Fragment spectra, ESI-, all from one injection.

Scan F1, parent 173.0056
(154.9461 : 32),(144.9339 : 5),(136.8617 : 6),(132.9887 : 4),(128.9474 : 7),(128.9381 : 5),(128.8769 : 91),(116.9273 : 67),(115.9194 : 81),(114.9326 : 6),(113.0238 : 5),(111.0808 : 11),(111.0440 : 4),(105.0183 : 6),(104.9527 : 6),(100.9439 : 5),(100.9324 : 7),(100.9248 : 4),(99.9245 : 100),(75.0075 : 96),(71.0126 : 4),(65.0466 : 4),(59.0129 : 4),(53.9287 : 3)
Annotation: Likely inorganic or metal-containing ion. The spectrum may be mixed. RT = 213 s Collision energy 40.

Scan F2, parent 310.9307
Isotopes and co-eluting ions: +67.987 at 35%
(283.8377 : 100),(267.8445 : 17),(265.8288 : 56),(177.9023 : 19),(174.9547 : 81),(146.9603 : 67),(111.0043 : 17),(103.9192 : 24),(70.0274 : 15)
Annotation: Likely inorganic or metal-containing ion. RT = 213 s Collision energy 40.

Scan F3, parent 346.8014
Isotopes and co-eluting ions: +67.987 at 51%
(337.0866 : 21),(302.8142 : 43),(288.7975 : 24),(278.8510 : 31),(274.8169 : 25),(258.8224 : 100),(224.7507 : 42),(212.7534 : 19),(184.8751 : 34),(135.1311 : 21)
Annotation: Likely inorganic or metal-containing ion. RT = 213 s Collision energy 40.

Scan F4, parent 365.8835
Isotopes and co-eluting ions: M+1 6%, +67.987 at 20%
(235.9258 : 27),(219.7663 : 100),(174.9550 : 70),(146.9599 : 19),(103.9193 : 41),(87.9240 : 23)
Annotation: Likely inorganic or metal-containing ion. RT = 213 s Collision energy 40.

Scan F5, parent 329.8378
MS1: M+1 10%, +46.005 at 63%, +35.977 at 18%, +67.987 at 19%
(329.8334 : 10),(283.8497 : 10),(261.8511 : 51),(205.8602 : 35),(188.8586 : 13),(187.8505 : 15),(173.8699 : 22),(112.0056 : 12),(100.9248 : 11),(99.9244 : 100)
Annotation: Likely inorganic or metal-containing ion. RT = 213 s Collision energy 40.

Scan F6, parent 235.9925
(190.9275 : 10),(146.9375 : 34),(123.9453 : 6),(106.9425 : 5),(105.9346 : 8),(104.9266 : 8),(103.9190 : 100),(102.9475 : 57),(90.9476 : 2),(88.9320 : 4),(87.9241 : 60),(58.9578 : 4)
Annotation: Likely inorganic or metal-containing ion. The spectrum may be mixed. RT = 213 s Collision energy 40.

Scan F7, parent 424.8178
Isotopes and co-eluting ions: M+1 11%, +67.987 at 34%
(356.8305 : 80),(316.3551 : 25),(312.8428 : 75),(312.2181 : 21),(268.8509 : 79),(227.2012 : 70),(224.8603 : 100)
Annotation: Likely inorganic or metal-containing ion. RT = 213 s Collision energy 40.

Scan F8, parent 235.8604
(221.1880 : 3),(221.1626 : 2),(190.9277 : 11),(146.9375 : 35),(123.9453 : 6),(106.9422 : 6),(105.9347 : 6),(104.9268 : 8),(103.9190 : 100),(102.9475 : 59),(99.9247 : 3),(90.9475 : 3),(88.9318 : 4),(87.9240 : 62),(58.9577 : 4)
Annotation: Likely inorganic or metal-containing ion. The spectrum may be mixed. RT = 214 s Collision energy 40.

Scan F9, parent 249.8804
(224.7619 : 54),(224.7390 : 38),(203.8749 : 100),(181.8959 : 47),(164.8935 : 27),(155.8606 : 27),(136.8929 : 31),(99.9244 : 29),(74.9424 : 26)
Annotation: Likely inorganic or metal-containing ion. The spectrum may be mixed. RT = 214 s Collision energy 40.

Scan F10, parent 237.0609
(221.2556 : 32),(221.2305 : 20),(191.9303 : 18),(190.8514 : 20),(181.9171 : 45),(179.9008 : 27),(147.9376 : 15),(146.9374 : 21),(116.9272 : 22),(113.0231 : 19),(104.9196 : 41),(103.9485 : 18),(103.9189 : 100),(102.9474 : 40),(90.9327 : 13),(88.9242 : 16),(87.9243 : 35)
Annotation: Likely inorganic or metal-containing ion. The spectrum may be mixed. RT = 214 s Collision energy 40.

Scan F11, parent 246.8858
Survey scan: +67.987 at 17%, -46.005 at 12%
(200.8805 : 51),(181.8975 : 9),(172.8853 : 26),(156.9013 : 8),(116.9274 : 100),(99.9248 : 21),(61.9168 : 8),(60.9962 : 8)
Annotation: Likely inorganic or metal-containing ion. RT = 214 s Collision energy 40.

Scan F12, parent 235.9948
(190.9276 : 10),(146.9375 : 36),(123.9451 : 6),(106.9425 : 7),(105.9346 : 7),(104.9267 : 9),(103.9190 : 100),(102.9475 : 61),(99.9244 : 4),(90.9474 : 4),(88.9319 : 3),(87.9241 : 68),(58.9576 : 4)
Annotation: Likely inorganic or metal-containing ion. The spectrum may be mixed. RT = 214 s Collision energy 40.

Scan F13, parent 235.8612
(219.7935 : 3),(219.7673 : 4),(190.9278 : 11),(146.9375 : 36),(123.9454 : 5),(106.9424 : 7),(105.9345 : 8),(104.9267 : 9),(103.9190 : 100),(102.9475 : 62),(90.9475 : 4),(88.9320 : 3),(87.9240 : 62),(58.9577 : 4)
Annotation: Likely inorganic or metal-containing ion. The spectrum may be mixed. RT = 214 s Collision energy 40.

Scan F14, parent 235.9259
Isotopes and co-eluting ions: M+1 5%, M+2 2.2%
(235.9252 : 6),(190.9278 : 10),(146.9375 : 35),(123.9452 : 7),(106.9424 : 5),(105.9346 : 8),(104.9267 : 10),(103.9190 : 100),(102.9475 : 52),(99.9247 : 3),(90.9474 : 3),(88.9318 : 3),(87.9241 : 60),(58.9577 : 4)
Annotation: Likely inorganic or metal-containing ion. RT = 214 s Collision energy 40.

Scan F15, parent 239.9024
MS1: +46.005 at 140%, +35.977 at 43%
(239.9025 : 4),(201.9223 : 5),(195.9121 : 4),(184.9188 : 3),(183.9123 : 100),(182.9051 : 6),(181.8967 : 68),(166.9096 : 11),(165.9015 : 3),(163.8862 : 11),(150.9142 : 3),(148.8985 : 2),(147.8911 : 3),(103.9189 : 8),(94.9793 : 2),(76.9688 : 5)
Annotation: Likely inorganic or metal-containing ion. RT = 214 s Collision energy 40.

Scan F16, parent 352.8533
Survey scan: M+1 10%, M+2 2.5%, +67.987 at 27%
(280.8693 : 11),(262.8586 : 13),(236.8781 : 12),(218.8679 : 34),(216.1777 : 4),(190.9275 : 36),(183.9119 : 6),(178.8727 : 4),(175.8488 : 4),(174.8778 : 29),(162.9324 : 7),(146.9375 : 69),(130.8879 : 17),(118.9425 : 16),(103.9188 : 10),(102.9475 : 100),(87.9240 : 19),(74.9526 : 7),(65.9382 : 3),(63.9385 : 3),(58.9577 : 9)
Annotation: Likely inorganic or metal-containing ion. RT = 214 s Collision energy 40.

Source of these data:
Organism: Edwardsiella tarda
Acquired on: Agilent 6470A
Preparation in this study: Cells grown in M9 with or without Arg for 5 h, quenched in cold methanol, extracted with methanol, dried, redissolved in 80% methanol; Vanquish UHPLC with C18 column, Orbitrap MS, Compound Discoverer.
Run details: medium: M9 minimal medium; material: Bacterial cells; time: 5 h; treatment: control (no arginine); strain: ATCC 15947
Title: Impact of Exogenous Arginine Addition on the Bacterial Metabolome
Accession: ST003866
